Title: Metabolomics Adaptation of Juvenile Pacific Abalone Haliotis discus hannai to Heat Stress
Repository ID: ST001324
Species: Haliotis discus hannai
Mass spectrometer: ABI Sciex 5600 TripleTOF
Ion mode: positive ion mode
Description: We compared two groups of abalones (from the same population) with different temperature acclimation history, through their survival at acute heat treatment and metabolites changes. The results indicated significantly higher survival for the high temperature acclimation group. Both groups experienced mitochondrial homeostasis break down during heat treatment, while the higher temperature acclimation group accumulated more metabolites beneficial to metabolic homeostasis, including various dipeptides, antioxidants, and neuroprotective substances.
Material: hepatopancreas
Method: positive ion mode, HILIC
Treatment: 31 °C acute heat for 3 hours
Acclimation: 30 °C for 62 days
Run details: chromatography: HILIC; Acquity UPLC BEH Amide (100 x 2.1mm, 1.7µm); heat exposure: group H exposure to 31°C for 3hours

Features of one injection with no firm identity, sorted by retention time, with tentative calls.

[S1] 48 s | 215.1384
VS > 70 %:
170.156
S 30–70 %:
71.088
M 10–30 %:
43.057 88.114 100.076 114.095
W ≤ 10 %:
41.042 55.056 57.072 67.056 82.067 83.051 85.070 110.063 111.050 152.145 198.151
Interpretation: Tentative composition C10H19N2O3+. Some main peaks are unassigned, so the spectrum may be mixed.

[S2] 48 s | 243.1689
VS > 70 %:
70.066 [C4H8N+]
S 30–70 %:
130.089 [C6H12NO2+]
M 10–30 %:
81.073 86.098 [C5H12N+] 198.147
W ≤ 10 %:
83.052 98.101 100.075 [C5H10NO+] 111.049 116.110 172.086 195.093 226.142
Interpretation: Tentative composition C12H23N2O3+. Likely class: Carboxylic acids and derivatives.

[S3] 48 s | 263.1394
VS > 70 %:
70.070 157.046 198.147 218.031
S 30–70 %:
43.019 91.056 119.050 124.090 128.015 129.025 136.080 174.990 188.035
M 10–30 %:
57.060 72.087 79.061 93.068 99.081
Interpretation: Small ions: 43.019 C2H3O+.

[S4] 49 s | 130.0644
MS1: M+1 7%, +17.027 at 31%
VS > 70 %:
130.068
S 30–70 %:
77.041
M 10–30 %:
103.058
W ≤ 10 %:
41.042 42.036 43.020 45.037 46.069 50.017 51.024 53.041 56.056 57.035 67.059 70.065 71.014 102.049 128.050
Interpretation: Small ions: 71.014 C3H3O2+, 57.035 C3H5O+, 53.041 C4H5+, 51.024 C4H3+.

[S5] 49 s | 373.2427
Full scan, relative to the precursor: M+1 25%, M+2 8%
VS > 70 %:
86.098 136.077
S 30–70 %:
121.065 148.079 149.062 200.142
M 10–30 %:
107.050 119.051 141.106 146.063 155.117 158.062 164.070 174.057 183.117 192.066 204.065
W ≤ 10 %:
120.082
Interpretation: Small ions: 120.082 C8H10N+, 86.098 C5H12N+.

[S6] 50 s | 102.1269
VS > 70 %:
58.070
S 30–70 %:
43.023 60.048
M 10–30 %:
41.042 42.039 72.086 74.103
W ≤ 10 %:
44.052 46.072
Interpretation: Tentative composition C6H16N+. This spectrum alone may not be enough to confirm it. Some main peaks are unassigned, so the spectrum may be mixed.

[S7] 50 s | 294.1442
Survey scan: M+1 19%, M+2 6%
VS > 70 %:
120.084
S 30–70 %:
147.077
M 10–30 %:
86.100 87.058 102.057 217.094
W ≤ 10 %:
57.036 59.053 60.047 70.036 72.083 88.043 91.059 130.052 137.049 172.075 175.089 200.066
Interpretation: The ion is C14H20N3O4+. Some main peaks are unassigned, so the spectrum may be mixed.

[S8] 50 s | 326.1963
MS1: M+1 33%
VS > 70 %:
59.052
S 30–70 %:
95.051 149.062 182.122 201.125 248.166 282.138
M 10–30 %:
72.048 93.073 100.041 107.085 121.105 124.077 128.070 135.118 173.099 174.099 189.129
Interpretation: Small ions: 100.041 C4H6NO2+.
